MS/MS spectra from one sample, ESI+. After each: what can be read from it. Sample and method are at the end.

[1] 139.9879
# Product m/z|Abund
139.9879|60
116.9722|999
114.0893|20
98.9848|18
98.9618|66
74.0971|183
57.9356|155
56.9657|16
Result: Likely inorganic or metal-containing ion. Eluted at 7.9 min.

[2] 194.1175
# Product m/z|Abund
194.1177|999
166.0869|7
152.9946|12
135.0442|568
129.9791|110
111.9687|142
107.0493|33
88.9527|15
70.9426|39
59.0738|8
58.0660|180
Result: [M]+ of C11H16NO2; best candidate, uncertain: (4-carboxyphenyl)methyl-trimethylazanium, C[N+](C)(C)Cc1ccc(C(=O)O)cc1. Eluted at 7.9 min.
Peak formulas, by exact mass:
- 194.1177 = precursor
- 135.0442 = C8H7O2+
- 107.0493 = C7H7O+
- 58.0660 = C3H8N+
Structure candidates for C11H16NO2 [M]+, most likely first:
- 0.57 (4-carboxyphenyl)methyl-trimethylazanium, C[N+](C)(C)Cc1ccc(C(=O)O)cc1
- 0.06 (3-carboxyphenyl)methyl-trimethylazanium, C[N+](C)(C)Cc1cccc(C(=O)O)c1
- 0.37 something else

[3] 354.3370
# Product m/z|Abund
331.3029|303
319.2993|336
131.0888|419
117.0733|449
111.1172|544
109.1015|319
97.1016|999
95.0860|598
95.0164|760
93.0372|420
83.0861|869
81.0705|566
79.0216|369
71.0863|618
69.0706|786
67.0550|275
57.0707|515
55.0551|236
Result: Ion formula probably C22H44NO2+. Eluted at 7.9 min.
Peak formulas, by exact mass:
- 111.1172 = C8H15+
- 109.1015 = C8H13+
- 97.1016 = C7H13+
- 95.0860 = C7H11+
- 83.0861 = C6H11+
- 81.0705 = C6H9+
- 71.0863 = C5H11+
- 69.0706 = C5H9+
- 67.0550 = C5H7+
- 57.0707 = C4H9+
- 55.0551 = C4H7+

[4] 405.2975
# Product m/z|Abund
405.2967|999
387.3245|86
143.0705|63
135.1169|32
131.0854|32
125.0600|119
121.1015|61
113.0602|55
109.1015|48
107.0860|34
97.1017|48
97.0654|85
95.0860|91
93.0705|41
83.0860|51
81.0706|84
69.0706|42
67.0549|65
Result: A weak lead: MG 20:2, C23H42O4, [M+Na]+. Eluted at 7.9 min.
Peak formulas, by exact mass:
- 405.2967 = precursor
- 143.0705 = C7H11O3+
- 135.1169 = C10H15+
- 131.0854 = C10H11+
- 125.0600 = C7H9O2+
- 121.1015 = C9H13+
- 113.0602 = C6H9O2+
- 109.1015 = C8H13+
- 107.0860 = C8H11+
- 97.1017 = C7H13+
- 97.0654 = C6H9O+
- 95.0860 = C7H11+
- 93.0705 = C7H9+
- 83.0860 = C6H11+
- 81.0706 = C6H9+
- 69.0706 = C5H9+
- 67.0549 = C5H7+

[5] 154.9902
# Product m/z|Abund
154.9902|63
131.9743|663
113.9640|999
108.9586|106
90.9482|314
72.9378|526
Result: Likely inorganic or metal-containing ion. Eluted at 8.0 min.

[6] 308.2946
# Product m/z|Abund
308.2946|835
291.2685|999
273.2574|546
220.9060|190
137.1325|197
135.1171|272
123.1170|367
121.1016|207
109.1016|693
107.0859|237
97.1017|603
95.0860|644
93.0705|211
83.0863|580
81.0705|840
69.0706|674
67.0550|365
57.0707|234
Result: A weak lead: FA 20:2 amide, C20H37NO, [M+H]+. Eluted at 8.0 min.
Peak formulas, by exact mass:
- 308.2946 = precursor
- 291.2685 = C20H35O+
- 137.1325 = C10H17+
- 135.1171 = C10H15+
- 123.1170 = C9H15+
- 121.1016 = C9H13+
- 109.1016 = C8H13+
- 107.0859 = C8H11+
- 97.1017 = C7H13+
- 95.0860 = C7H11+
- 93.0705 = C7H9+
- 83.0863 = C6H11+
- 81.0705 = C6H9+
- 69.0706 = C5H9+
- 67.0550 = C5H7+
- 57.0707 = C4H9+

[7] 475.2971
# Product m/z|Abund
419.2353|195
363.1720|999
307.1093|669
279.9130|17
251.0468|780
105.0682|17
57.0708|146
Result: [M+H]+ of C28H43O4P; best candidate, uncertain: bis(2,4-ditert-butylphenyl) hydrogen phosphate, CC(C)(C)c1ccc(OP(=O)(O)Oc2ccc(C(C)(C)C)cc2C(C)(C)C)c(C(C)(C)C)c1. Eluted at 8.0 min.
Peak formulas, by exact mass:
- 419.2353 = C24H36O4P+
- 363.1720 = C20H28O4P+
- 251.0468 = C12H12O4P+
- 57.0708 = C4H9+
Structure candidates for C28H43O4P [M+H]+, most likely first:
- 0.59 bis(2,4-ditert-butylphenyl) hydrogen phosphate, CC(C)(C)c1ccc(OP(=O)(O)Oc2ccc(C(C)(C)C)cc2C(C)(C)C)c(C(C)(C)C)c1
- 0.41 something else

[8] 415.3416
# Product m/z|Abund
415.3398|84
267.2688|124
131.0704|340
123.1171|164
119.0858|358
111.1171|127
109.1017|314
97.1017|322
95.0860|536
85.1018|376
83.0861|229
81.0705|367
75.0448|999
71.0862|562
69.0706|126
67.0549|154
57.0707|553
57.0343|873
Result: Likely formula C24H46O5 ([M+H]+, ion C24H47O5+). Eluted at 8.0 min.
Peak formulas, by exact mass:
- 415.3398 = precursor
- 267.2688 = C18H35O+
- 131.0704 = C6H11O3+
- 123.1171 = C9H15+
- 119.0858 = C9H11+
- 111.1171 = C8H15+
- 109.1017 = C8H13+
- 97.1017 = C7H13+
- 95.0860 = C7H11+
- 85.1018 = C6H13+
- 83.0861 = C6H11+
- 81.0705 = C6H9+
- 75.0448 = C3H7O2+
- 71.0862 = C5H11+
- 69.0706 = C5H9+
- 67.0549 = C5H7+
- 57.0707 = C4H9+
- 57.0343 = C3H5O+
Structure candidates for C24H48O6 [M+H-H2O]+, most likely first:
- 0.11 3-(2,3-Dihydroxypropoxy)-2-hydroxypropyl stearate, CCCCCCCCCCCCCCCCCC(=O)OCC(O)COCC(O)CO
- 0.03 [2-(2,3-dihydroxypropoxy)-3-hydroxypropyl] octadecanoate, CCCCCCCCCCCCCCCCCC(=O)OCC(CO)OCC(O)CO
- 0.86 something else

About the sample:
Source: Homo sapiens
MS platform: Q Exactive
Study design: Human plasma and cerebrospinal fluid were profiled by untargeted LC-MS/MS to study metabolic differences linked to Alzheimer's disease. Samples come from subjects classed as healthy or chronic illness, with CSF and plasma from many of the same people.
Extract: methanol-water (4:1)
Method: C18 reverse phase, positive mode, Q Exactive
Material: cerebrospinal fluid
Clinical group: Alzheimer's disease or chronic illness
Title: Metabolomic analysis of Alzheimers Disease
Keywords: Alzheimer's, Plasma, CSF
MassIVE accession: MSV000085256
